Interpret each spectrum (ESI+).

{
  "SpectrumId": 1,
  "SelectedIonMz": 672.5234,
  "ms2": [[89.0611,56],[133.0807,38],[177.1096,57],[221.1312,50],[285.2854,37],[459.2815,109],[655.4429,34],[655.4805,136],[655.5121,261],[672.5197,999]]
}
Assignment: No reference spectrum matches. No confident formula. By mass alone: 89.0611 C4H9O2+. RT = 34.2 min

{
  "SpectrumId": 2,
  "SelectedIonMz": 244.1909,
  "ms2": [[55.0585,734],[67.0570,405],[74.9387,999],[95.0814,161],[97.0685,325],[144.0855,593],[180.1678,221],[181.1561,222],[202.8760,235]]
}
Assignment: Ion formula probably C13H26NO3+. RT = 34.2 min

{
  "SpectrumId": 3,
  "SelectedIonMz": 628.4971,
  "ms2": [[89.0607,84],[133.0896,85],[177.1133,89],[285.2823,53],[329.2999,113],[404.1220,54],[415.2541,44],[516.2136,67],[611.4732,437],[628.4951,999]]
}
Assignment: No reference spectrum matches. No confident formula. Losses from the precursor: NH3 to 611.4732. By mass alone: 89.0607 C4H9O2+. RT = 34.2 min

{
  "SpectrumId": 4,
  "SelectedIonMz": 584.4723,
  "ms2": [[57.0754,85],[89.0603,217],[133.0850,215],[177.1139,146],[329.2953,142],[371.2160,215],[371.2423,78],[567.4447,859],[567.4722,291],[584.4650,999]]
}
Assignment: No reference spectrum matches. No confident formula. Losses from the precursor: NH3 to 567.4447. By mass alone: 89.0603 C4H9O2+. RT = 34.3 min

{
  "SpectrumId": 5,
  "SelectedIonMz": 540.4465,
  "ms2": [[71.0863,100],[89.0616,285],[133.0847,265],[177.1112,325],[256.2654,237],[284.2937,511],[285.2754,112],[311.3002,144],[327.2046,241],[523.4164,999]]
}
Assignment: Ion formula probably C28H62NO8+. The call may need more than this one scan. RT = 34.3 min

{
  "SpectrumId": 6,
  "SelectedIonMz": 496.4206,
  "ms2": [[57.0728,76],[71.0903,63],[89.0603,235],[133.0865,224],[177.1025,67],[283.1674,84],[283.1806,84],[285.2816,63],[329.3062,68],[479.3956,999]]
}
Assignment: Tentatively 3,6,9,12,15,18-Hexaoxadotriacontan-1-ol, CCCCCCCCCCCCCCOCCOCCOCCOCCOCCOCCO or a related isomer (C26H54O7, [M+NH4]+). Likely class: Organooxygen compounds. This scan alone may not settle the call. RT = 34.3 min.
Peaks: 479.3956 C26H55O7+
Structure candidates for C26H54O7 [M+NH4]+, most likely first: 3,6,9,12,15,18-Hexaoxadotriacontan-1-ol, CCCCCCCCCCCCCCOCCOCCOCCOCCOCCOCCO, p=0.62; not listed, p=0.38

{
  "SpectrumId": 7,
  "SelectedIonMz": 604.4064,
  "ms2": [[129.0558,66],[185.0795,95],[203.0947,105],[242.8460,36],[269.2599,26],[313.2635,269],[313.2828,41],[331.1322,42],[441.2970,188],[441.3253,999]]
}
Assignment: Ion formula probably C31H58NO10+. This scan alone may not settle the call. RT = 34.3 min.
Peaks: 203.0947 C12H13NO2+•; 129.0558 C6H9O3+

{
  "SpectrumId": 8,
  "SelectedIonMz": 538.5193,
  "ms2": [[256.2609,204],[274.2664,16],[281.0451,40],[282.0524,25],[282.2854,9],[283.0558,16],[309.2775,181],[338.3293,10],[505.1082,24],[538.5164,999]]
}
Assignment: Composition C34H68NO3+; not identified further. This scan alone may not settle the call. RT = 34.4 min

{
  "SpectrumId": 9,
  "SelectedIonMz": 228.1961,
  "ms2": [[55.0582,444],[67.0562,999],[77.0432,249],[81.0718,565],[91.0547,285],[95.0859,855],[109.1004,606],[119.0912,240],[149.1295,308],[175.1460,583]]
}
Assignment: Composition C13H26NO2+; not identified further. Much of the strong signal is not assigned to this ion. RT = 34.4 min

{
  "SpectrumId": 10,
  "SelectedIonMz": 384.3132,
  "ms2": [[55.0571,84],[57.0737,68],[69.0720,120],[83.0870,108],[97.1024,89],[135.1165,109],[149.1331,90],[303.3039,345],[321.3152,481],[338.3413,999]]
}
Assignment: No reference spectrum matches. No confident formula. By mass alone: 149.1331 C11H17+, 97.1024 C7H13+. RT = 34.5 min

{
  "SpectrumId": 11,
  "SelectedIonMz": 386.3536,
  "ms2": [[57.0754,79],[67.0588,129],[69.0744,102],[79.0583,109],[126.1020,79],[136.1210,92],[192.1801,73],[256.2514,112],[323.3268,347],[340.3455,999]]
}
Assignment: Composition C23H46NO3+; not identified further. The selected precursor is its M+2 isotope peak. RT = 34.5 min

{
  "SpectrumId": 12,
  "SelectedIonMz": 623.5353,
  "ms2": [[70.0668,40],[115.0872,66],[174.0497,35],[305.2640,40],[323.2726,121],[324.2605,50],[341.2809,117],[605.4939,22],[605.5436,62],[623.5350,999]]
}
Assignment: Ion formula probably C37H71N2O5+. RT = 34.6 min.
Peaks: 623.5350 precursor; 341.2809 C19H37N2O3+; 323.2726 C24H35+; 115.0872 C5H11N2O+
Structure candidates for C37H70N2O5 [M+H]+, most likely first: CCCCCCCCC=CCCCCCCCC(=O)OC(CCCCCC)CCCCCCC(=O)NC(CCCN)C(=O)O, p=0.12; CCCCCCCCC=CCCCCCCCCCCCC(=O)OC(CCC)CCCCCC(=O)NC(CCCN)C(=O)O, p=0.04; not listed, p=0.84

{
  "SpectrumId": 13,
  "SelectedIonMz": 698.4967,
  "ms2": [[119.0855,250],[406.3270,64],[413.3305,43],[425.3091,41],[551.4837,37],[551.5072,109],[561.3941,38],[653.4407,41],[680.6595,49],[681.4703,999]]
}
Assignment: Ion formula probably C42H68NO7+. RT = 34.6 min.
Peaks: 681.4703 C42H65O7+; 653.4407 C40H61O7+; 551.5072 C38H65NO+•; 425.3091 C28H41O3+; 119.0855 C9H11+
Structure candidates for C42H64O7 [M+NH4]+, most likely first: CCCCCCCCCCCCCCCCCC(=O)OCC(O)C1OC(c2ccc(C)c(C)c2)OC2COC(c3ccc(C)c(C)c3)OC21, p=0.13; not listed, p=0.87

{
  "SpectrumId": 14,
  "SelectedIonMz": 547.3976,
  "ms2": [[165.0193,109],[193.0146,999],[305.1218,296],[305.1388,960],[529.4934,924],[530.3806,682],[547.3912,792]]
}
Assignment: Likely formula C33H54O6 ([M+H]+, ion C33H55O6+). Likely class: Benzene and substituted derivatives. RT = 34.7 min.
Peaks: 305.1388 C17H21O5+; 193.0146 C9H5O5+; 165.0193 C8H5O4+
Structure candidates for C33H54O6 [M+H]+, most likely first: Tris(2-ethylhexyl)trimellitate, CCCCC(CC)COC(=O)c1ccc(C(=O)OCC(CC)CCCC)c(C(=O)OCC(CC)CCCC)c1, p=0.30; trioctyl benzene-1,2,4-tricarboxylate, CCCCCCCCOC(=O)c1ccc(C(=O)OCCCCCCCC)c(C(=O)OCCCCCCCC)c1, p=0.20; CCCCCC(C)COC(=O)c1ccc(C(=O)OCCC(C)CCCC)c(C(=O)OCCCCC(C)CC)c1, p=0.06; not listed, p=0.44

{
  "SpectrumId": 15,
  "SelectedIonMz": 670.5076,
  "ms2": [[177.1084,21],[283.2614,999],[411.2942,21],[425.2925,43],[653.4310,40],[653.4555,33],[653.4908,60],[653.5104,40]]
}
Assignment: Composition C34H72NO11+; not identified further. This scan alone may not settle the call. RT = 34.7 min

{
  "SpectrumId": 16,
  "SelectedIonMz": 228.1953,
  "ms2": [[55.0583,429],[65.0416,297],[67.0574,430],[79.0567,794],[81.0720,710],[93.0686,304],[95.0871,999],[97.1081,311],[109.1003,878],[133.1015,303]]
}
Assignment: Composition C13H26NO2+; not identified further. Much of the strong signal is not assigned to this ion. RT = 34.8 min

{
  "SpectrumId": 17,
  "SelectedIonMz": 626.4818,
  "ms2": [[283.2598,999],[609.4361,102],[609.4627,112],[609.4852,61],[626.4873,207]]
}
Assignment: Composition C32H68NO10+; not identified further. This scan alone may not settle the call. Much of the strong signal is not assigned to this ion. RT = 34.8 min

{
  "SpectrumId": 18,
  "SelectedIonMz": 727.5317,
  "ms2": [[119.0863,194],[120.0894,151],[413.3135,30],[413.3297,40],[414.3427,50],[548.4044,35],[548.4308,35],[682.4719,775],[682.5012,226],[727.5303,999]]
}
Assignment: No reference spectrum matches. No confident formula. Losses from the precursor: C2H7N to 682.4719. By mass alone: 119.0863 C9H11+. RT = 34.8 min

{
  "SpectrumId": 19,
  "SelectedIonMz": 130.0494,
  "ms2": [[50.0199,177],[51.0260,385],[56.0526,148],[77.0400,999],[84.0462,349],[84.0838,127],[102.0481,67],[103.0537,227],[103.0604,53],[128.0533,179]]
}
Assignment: Composition C5H8NO3+; not identified further. RT = 34.8 min

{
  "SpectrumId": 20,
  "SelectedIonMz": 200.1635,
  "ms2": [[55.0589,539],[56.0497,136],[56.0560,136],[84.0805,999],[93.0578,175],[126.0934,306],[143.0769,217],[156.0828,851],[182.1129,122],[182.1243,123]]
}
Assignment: Ion formula probably C11H22NO2+. This scan alone may not settle the call. RT = 34.8 min

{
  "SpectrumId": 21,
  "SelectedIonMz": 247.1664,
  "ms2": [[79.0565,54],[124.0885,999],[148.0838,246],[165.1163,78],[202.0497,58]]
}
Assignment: Ion formula probably C12H19N6+. The call may need more than this one scan. Much of the strong signal is not assigned to this ion. RT = 34.8 min

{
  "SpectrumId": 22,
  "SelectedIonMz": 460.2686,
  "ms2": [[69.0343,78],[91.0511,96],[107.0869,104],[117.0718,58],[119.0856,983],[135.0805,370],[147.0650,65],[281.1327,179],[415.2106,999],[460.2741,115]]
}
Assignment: Ion formula probably C26H38NO6+. RT = 34.8 min.
Peaks: 460.2741 precursor; 415.2106 C24H31O6+; 147.0650 C6H11O4+; 135.0805 C9H11O+; 119.0856 C9H11+; 107.0869 C8H11+; 69.0343 C4H5O+

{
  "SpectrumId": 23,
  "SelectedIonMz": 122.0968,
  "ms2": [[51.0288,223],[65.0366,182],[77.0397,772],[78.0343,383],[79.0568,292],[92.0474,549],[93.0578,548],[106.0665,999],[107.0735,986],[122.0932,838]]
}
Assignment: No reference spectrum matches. Ranked ion formulas (unconfirmed): C8H12N+ (score 0.76, explains 59%). If right, neutral C8H11N, [M+H]+. If C8H12N+: assigned ions: 106.0665 C7H8N+, 78.0343 C5H4N+, 77.0397 C6H5+. Losses from the precursor: C2H7N to 77.0397. RT = 34.8 min

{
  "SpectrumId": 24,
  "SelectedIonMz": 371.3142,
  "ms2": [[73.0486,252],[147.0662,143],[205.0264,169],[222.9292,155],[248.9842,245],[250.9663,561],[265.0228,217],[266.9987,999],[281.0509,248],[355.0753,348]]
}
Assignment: Reads as siloxane background ion. RT = 34.8 min

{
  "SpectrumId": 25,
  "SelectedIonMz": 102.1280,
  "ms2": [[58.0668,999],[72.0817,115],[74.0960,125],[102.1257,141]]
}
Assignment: Ion formula probably C6H16N+. The call may need more than this one scan. Much of the strong signal is not assigned to this ion. RT = 34.8 min

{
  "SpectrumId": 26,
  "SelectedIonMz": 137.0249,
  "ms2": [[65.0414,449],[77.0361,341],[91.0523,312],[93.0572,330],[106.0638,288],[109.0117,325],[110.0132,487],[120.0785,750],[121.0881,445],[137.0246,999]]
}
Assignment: Composition C7H6NS+; not identified further. The selected precursor is its M+1 isotope peak. RT = 34.8 min

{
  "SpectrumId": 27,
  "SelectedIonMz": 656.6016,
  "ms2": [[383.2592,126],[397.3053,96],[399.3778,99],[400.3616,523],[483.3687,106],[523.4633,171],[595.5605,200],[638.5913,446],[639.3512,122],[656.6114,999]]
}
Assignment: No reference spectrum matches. No confident formula. Losses from the precursor: H2O to 638.5913. RT = 35.0 min

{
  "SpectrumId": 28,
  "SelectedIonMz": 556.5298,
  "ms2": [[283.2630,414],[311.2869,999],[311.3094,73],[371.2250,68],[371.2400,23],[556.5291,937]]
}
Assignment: Ion formula probably C34H70NO4+. This scan alone may not settle the call. RT = 35.1 min

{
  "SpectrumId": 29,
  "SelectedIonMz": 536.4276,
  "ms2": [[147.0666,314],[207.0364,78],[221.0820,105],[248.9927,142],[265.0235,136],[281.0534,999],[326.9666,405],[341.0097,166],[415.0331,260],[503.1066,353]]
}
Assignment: Reads as siloxane background ion. RT = 35.1 min

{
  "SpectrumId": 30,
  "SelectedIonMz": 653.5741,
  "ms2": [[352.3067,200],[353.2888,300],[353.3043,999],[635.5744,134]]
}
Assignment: Ion formula probably C39H75N2O5+. The selected precursor is its M+2 isotope peak. RT = 35.3 min

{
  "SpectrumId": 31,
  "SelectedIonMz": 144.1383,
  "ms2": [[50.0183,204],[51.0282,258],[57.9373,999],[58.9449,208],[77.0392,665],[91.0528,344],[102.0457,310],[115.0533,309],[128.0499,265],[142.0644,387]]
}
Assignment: Ion formula probably C8H18NO+. Much of the strong signal is not assigned to this ion. RT = 35.3 min

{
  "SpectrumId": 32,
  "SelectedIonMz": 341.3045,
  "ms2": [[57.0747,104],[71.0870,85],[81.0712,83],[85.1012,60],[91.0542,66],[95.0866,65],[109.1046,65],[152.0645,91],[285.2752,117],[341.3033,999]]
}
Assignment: Composition C21H41O3+; not identified further. RT = 35.4 min

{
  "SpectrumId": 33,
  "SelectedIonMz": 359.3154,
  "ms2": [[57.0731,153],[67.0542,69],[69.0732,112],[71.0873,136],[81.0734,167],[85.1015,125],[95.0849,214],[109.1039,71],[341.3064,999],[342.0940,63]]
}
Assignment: Composition C21H43O4+; not identified further. This scan alone may not settle the call. RT = 35.4 min.
Peaks: 341.3064 C21H41O3+; 95.0849 C7H11+; 85.1015 C6H13+; 67.0542 C5H7+

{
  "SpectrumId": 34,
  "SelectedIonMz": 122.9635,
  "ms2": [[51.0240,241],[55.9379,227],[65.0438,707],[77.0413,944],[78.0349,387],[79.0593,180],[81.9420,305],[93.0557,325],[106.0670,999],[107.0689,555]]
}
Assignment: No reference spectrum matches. No confident formula. RT = 35.5 min

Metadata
Source given for the study: vinegar
Mass spectrometer: Agilent 5977B,  TripleTOF5600
Material: commercial vinegar
Title: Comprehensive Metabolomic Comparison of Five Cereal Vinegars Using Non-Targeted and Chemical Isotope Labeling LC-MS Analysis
